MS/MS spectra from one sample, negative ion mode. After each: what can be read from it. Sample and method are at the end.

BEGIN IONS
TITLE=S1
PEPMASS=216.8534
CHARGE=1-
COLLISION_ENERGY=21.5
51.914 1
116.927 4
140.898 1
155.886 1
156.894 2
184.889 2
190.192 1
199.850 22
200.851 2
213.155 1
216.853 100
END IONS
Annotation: Reads as inorganic or metal-containing ion. Estimated probability 0.80. Elutes at 165 s.

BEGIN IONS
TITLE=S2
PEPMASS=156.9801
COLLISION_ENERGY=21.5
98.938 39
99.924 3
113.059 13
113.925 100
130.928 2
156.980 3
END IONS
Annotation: Reads as inorganic or metal-containing ion. Estimated probability 0.80. Elutes at 165 s.

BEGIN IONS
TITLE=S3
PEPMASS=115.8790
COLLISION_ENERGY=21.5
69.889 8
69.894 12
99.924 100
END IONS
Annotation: Reads as inorganic or metal-containing ion. This scan alone may not settle the call. Estimated probability 0.78. The spectrum may be mixed. Elutes at 165 s.

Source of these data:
Source: Solanum lycopersicum
Mass spectrometer: Thermo Q Exactive Plus Orbitrap
Preparation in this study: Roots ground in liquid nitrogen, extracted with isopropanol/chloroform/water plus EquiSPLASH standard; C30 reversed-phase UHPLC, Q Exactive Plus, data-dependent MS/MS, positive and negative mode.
Method: C30 reversed phase, negative mode
Treatment: control (no waterlogging)
Strain: Moneymaker
Material: roots
Extract: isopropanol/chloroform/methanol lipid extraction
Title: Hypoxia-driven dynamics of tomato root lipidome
